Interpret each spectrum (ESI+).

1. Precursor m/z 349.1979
Medium (5-20%)	296.1677
Tall (above 20% of base peak)	72.0810 [C4H10N+], 86.0601 [C4H8NO+], 86.0965 [C5H12N+], 150.0914 [C9H12NO+ (C6H17NO6 lost)], 186.1126 [C9H16NO3+ (C6H13NO4 lost)], 189.1235 [C8H17N2O3+ (C7H12O4 lost)], 231.1339 [C10H19N2O4+ (C5H10O3 lost)], 267.1335 [C13H19N2O4+ (C2H10O3 lost)], 295.1645 [C15H23N2O4+ (3 H2O lost)]
ID: Likely formula C15H28N2O7 ([M+H]+, ion C15H29N2O7+). Class: Carboxylic acids and derivatives. (p = 0.89). Elutes at 0.6 min.

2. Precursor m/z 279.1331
Medium (5-20%)	216.1229, 279.1312 [C14H19N2O4+ (precursor)]
Tall (above 20% of base peak)	70.0654 [C4H8N+], 72.0810 [C4H10N+], 116.0707 [C5H10NO2+ (C9H9NO2 lost)], 120.0809 [C8H10N+ (C6H9NO4 lost)], 136.0759 [C8H10NO+ (C6H9NO3 lost)], 234.1124 [C13H16NO3+ (CH3NO lost)], 244.1178, 262.1281
ID: Likely tyrosyl-proline, NC(Cc1ccc(O)cc1)C(=O)N1CCCC1C(=O)O or a close isomer (C14H18N2O4, [M+H]+). Class: Carboxylic acids and derivatives. (p = 0.74). Elutes at 0.6 min.
Possible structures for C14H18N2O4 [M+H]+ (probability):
  tyrosyl-proline, NC(Cc1ccc(O)cc1)C(=O)N1CCCC1C(=O)O (49%)
  something else (51%)

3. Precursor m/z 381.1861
Tall (above 20% of base peak)	72.0810 [C4H10N+], 74.0603 [C3H8NO+], 98.0601 [C5H8NO+], 114.0915 [C6H12NO+], 116.0707 [C5H10NO2+], 118.0863 [C5H12NO2+], 219.1339 [C9H19N2O4+ (C6H10O5 lost)], 243.1337 [C11H19N2O4+ (C4H10O5 lost)], 261.1441 [C11H21N2O5+ (C4H8O4 lost)], 297.1435 [C14H21N2O5+ (CH8O4 lost)]
ID: Likely formula C15H28N2O9 ([M+H]+, ion C15H29N2O9+). (p = 0.84). Elutes at 0.6 min.

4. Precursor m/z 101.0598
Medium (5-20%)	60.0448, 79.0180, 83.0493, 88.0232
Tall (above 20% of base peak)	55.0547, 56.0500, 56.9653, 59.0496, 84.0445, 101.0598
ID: The ion is C5H9O2+. May be an in-source fragment. Elutes at 0.7 min.

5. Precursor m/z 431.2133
Medium (5-20%)	269.1603
Tall (above 20% of base peak)	70.0654 [C4H8N+], 72.0810 [C4H10N+], 86.0965 [C5H12N+], 110.0714 [C5H8N3+], 152.0819 [C7H10N3O+], 215.1391 [C10H19N2O3+], 293.1605, 311.1705, 395.1926 [C18H27N4O6+ (2 H2O lost)]
ID: Ion formula probably C18H31N4O8+. This spectrum alone may not be enough to confirm it. (p = 0.65). Elutes at 0.7 min.

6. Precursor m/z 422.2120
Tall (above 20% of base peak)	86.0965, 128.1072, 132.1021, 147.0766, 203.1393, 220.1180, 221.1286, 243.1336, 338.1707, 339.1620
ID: Low-mass fragments fit 86.0965 C5H12N+. Formula: undetermined. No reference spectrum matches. Elutes at 0.7 min.

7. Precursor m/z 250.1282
Medium (5-20%)	56.0500 [C3H6N+ (C7H14O6 lost)], 250.1286 [C10H20NO6+ (precursor)]
Tall (above 20% of base peak)	72.0810 [C4H10N+ (C6H10O6 lost)], 86.0965 [C5H12N+ (C5H8O6 lost)], 104.0528, 126.0221, 137.0460 [C7H7NO2+•], 186.1126 [C9H16NO3+ (CH2O2 + H2O lost)], 214.1075 [C10H16NO4+ (2 H2O lost)], 232.1179 [C10H18NO5+ (H2O lost)]
ID: Likely formula C10H19NO6 ([M+H]+, ion C10H20NO6+). (p = 0.89). Elutes at 0.7 min.
Possible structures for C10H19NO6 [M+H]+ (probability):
  CC(C)C(NCC(=O)C(O)C(O)CO)C(=O)O (8%)
  Conagenin, CC(O)C(C)C(O)C(=O)NC(C)(CO)C(=O)O (5%)
  something else (87%)

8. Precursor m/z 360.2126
Medium (5-20%)	70.0654 [C4H8N+], 88.0393 [C3H6NO2+], 129.1023 [C6H13N2O+], 148.0605 [C5H10NO4+], 213.1598 [C11H21N2O2+ (C5H9NO4 lost)], 215.1391 [C10H19N2O3+ (C6H11NO3 lost)], 230.0772 [C8H12N3O5+ (C8H18O lost)]
Tall (above 20% of base peak)	72.0810 [C4H10N+], 86.0965 [C5H12N+], 185.1651 [C10H21N2O+ (C6H9NO5 lost)]
ID: Likely formula C16H29N3O6 ([M+H]+, ion C16H30N3O6+). Class: Polypeptides. This scan alone may not settle the call. (p = 0.89). Elutes at 0.7 min.
Possible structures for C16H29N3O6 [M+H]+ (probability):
  Val-Ile-Glu, CCC(C)C(NC(=O)C(N)C(C)C)C(=O)NC(CCC(=O)O)C(=O)O (5%)
  Leu-Val-Glu, CC(C)CC(N)C(=O)NC(C(=O)NC(CCC(=O)O)C(=O)O)C(C)C (4%)
  Ile-Val-Glu, CCC(C)C(N)C(=O)NC(C(=O)NC(CCC(=O)O)C(=O)O)C(C)C (3%)
  something else (88%)

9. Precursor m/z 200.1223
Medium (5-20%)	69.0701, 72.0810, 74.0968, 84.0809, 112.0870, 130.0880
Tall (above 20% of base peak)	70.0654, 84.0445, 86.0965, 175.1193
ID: Low-mass fragments fit 86.0965 C5H12N+, 84.0809 C5H10N+, 74.0968 C4H12N+, 72.0810 C4H10N+, 70.0654 C4H8N+, 69.0701 C5H9+. Formula: undetermined. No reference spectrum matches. Elutes at 0.7 min.

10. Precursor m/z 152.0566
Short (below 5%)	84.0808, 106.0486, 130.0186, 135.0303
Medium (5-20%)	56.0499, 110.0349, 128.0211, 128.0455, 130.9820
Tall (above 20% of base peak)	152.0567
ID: The ion is C5H6N5O+. Elutes at 0.8 min.

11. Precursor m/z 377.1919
Tall (above 20% of base peak)	72.0810 [C4H10N+], 86.0964 [C5H12N+], 116.0706 [C5H10NO2+], 150.0913 [C9H12NO+], 215.1389 [C10H19N2O3+ (C6H10O5 lost)], 216.1230 [C10H18NO4+ (C6H11NO4 lost)], 293.1487 [C15H21N2O4+ (CH8O4 lost)], 341.1703 [C16H25N2O6+ (2 H2O lost)], 342.1734, 359.1810 [C16H27N2O7+ (H2O lost)]
ID: Likely formula C16H28N2O8 ([M+H]+, ion C16H29N2O8+). Class: Carboxylic acids and derivatives. (p = 0.89). Elutes at 0.8 min.
Possible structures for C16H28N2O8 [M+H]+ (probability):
  CC(C)C(NCC(=O)C(O)C(O)C(O)CO)C(=O)N1CCCC1C(=O)O (in silico) (9%)
  CC(C)C(NCC1(O)OC(CO)C(O)C1O)C(=O)N1CCCC1C(=O)O (in silico) (5%)
  something else (86%)

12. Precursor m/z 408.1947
Tall (above 20% of base peak)	70.0654 [C4H8N+], 84.0444 [C4H6NO+], 86.0964 [C5H12N+], 120.0809 [C8H10N+], 126.0550 [C6H8NO2+], 128.1070 [C7H14NO+], 136.0758 [C8H10NO+], 205.1181 [C8H17N2O4+], 325.1423, 373.1527
ID: Ion formula probably C16H30N3O9+. This scan alone may not settle the call. (p = 0.68). Elutes at 0.8 min.

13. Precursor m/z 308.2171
Medium (5-20%)	177.1025 [C10H13N2O+ (C3H17NO4 lost)]
Tall (above 20% of base peak)	70.0654 [C4H8N+], 72.0810 [C4H10N+], 84.0808 [C5H10N+], 86.0964 [C5H12N+], 112.1121 [C7H14N+ (C6H16N2O5 lost)], 120.0809 [C8H10N+ (C5H20N2O5 lost)], 129.1387 [C7H17N2+ (C6H13NO5 lost)], 216.1229 [C10H18NO4+ (C3H12N2O lost)], 308.2171 [C13H30N3O5+ (precursor)]
ID: Ion formula probably C13H30N3O5+. (p = 0.52). Elutes at 0.8 min.
Possible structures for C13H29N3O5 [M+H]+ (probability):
  NCCCNCCCCNCC(=O)C(O)C(O)C(O)CO (in silico) (12%)
  something else (88%)

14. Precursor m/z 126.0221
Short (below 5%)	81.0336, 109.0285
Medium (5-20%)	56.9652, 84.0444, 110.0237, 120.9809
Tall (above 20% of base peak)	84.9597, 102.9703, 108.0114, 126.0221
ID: The ion is C2H8NO3S+. Much of the strong signal is not assigned to this ion. Elutes at 0.8 min.

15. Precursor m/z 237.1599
Medium (5-20%)	84.0809 [C5H10N+ (C8H11NO2 lost)], 86.0965 [C5H12N+ (C8H9NO2 lost)], 136.0758 [C8H10NO+ (C5H11NO lost)], 149.0598 [C9H9O2+ (C4H12N2 lost)], 221.1367
Tall (above 20% of base peak)	72.0810 [C4H10N+ (C9H11NO2 lost)], 107.0491 [C7H7O+ (C6H14N2O lost)], 120.0809 [C8H10N+ (C5H11NO2 lost)], 220.1332 [C13H18NO2+ (NH3 lost)], 237.1595 [C13H21N2O2+ (precursor)]
ID: Tentatively N-(4-aminobutyl)-3-(4-hydroxyphenyl)propanimidic acid, NCCCCNC(=O)CCc1ccc(O)cc1 (C13H20N2O2, [M+H]+). (p = 0.63). Elutes at 0.8 min.
Possible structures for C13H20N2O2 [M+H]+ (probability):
  N-(4-aminobutyl)-3-(4-hydroxyphenyl)propanimidic acid, NCCCCNC(=O)CCc1ccc(O)cc1 (63%)
  N-(4-aminobutyl)-3-(2-hydroxyphenyl)propanamide, NCCCCNC(=O)CCc1ccccc1O (5%)
  something else (32%)

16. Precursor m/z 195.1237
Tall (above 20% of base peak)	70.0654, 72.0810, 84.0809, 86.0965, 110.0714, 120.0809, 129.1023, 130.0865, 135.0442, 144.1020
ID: Low-mass fragments fit 120.0809 C8H10N+, 86.0965 C5H12N+, 84.0809 C5H10N+, 72.0810 C4H10N+, 70.0654 C4H8N+. Formula: undetermined. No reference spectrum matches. Elutes at 0.8 min.

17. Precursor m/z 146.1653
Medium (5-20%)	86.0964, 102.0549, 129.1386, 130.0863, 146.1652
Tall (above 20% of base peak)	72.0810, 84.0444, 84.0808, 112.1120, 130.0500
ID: [M+H]+ of C7H19N3: spermidine, NCCCCNCCCN. Much of the strong signal is not assigned to this ion. Elutes at 0.8 min.

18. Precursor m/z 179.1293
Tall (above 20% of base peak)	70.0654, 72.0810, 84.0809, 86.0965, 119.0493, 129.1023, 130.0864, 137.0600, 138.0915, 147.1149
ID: Ion formula probably C9H15N4+. This spectrum alone may not be enough to confirm it. Elutes at 0.9 min.

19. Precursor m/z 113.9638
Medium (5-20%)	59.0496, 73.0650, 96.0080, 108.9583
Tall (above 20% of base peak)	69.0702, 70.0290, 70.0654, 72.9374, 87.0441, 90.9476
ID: Reads as iron adduct ion (FeC2H4NO+). This scan alone may not settle the call. (p = 0.95). Elutes at 0.9 min.

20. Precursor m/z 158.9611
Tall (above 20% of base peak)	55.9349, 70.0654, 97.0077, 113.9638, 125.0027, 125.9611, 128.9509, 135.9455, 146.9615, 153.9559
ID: Likely inorganic or metal-containing ion. (p = 0.80). Elutes at 0.9 min.

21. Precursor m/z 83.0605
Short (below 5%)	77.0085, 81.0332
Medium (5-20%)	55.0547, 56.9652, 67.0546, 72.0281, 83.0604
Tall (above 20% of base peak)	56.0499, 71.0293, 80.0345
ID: Ion formula probably C4H7N2+. This spectrum alone may not be enough to confirm it. Much of the strong signal is not assigned to this ion. Elutes at 0.9 min.

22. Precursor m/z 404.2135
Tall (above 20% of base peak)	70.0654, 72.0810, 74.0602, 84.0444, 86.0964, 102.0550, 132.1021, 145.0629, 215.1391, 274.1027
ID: Low-mass fragments fit 102.0550 C4H8NO2+, 86.0964 C5H12N+, 84.0444 C4H6NO+, 74.0602 C3H8NO+, 72.0810 C4H10N+, 70.0654 C4H8N+. Formula: undetermined. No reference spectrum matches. Elutes at 0.9 min.

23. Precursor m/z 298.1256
Medium (5-20%)	132.0808 [C9H10N+ (C5H10O6 lost)]
Tall (above 20% of base peak)	70.0654 [C4H8N+], 72.0810 [C4H10N+], 86.0964 [C5H12N+], 116.0707 [C5H10NO2+ (C9H10O4 lost)], 120.0808 [C8H10N+ (C6H10O6 lost)], 187.1078, 234.1124 [C13H16NO3+ (CH2O2 + H2O lost)], 262.1069 [C14H16NO4+ (2 H2O lost)], 280.1172 [C14H18NO5+ (H2O lost)]
ID: Likely formula C14H19NO6 ([M+H]+, ion C14H20NO6+). (p = 0.98). Elutes at 0.9 min.
Possible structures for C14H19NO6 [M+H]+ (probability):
  O=C(O)C(Cc1ccccc1)NCC1(O)OCC(O)C1O (25%)
  O=C(O)C(Cc1ccccc1)NCC(=O)C(O)C(O)CO (9%)
  something else (66%)

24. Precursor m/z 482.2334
Medium (5-20%)	102.0550 [C4H8NO2+], 197.1288 [C10H17N2O2+], 243.1335 [C11H19N2O4+], 251.1367, 299.1592 [C14H23N2O5+ (C5H13NO6 lost)]
Tall (above 20% of base peak)	86.0964 [C5H12N+], 173.1286 [C8H17N2O2+], 201.1236 [C9H17N2O3+], 215.1390 [C10H19N2O3+], 253.1519
ID: Ion formula probably C19H36N3O11+. (p = 0.56). Elutes at 0.9 min.

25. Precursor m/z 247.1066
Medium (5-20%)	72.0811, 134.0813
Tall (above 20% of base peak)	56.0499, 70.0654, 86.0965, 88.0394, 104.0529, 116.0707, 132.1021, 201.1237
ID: Low-mass fragments fit 116.0707 C5H10NO2+, 88.0394 C3H6NO2+, 86.0965 C5H12N+, 72.0811 C4H10N+, 70.0654 C4H8N+, 56.0499 C3H6N+. Formula: undetermined. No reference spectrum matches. Elutes at 1.0 min.

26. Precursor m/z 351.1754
Tall (above 20% of base peak)	86.0964 [C5H12N+], 120.0808 [C8H10N+], 132.1021 [C6H14NO2+], 136.0759 [C8H10NO+], 143.1180 [C7H15N2O+], 177.1024 [C10H13N2O+ (C4H14O7 lost)], 185.1286 [C9H17N2O2+ (C5H10O6 lost)], 189.1235 [C8H17N2O3+ (C6H10O5 lost)], 231.1337 [C10H19N2O4+ (C4H8O4 lost)], 267.1332 [C13H19N2O4+ (CH8O4 lost)]
ID: Likely formula C14H26N2O8 ([M+H]+, ion C14H27N2O8+). (p = 0.71). Elutes at 1.0 min.

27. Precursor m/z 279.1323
Medium (5-20%)	84.0808 [C5H10N+ (C9H9NO4 lost)], 205.0973 [C11H13N2O2+ (C3H6O2 lost)]
Tall (above 20% of base peak)	70.0654 [C4H8N+], 72.0810 [C4H10N+], 86.0965 [C5H12N+ (C9H7NO4 lost)], 116.0707 [C5H10NO2+ (C9H9NO2 lost)], 120.0808 [C8H10N+ (C6H9NO4 lost)], 136.0759 [C8H10NO+ (C6H9NO3 lost)], 177.1023 [C10H13N2O+ (C4H6O3 lost)], 262.1290
ID: Likely formula C14H18N2O4 ([M+H]+, ion C14H19N2O4+). This scan alone may not settle the call. (p = 0.74). Elutes at 1.0 min.
Possible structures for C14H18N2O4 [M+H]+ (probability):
  tyrosyl-proline, NC(Cc1ccc(O)cc1)C(=O)N1CCCC1C(=O)O (24%)
  something else (76%)

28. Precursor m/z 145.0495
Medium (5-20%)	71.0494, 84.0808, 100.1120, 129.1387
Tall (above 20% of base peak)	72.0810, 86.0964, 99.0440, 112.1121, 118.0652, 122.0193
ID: Losses from the precursor: CH2O2 to 99.0440, C2H2O3 to 71.0494. Formula: undetermined. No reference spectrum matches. Elutes at 1.0 min.

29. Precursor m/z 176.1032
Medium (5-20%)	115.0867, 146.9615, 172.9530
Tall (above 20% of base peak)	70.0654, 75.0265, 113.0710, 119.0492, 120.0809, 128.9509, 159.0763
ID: The ion is C6H14N3O3+. Elutes at 1.0 min.

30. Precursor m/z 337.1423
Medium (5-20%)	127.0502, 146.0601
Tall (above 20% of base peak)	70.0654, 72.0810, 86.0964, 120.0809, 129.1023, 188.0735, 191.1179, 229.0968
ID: Low-mass fragments fit 120.0809 C8H10N+, 86.0964 C5H12N+, 72.0810 C4H10N+, 70.0654 C4H8N+. Ranked ion formulas (unconfirmed): C13H25N2O6S+, score 0.48. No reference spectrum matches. Elutes at 1.0 min.

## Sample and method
Species: Mus musculus
Mass spectrometer: Q-Exactive
Preparation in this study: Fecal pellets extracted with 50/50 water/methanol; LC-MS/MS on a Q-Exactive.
Treatment: room air control
Genotype: LDLR knockout
Material: feces
Extract: 50/50 water/methanol
Dose: 6 weeks
Latitude and longitude as deposited: 32.84 N, 117.26 W
Setting: On counter
Time: collection 7
Cage: 8
Medium: high-fat diet
Project: Mouse Fecal Metabolites
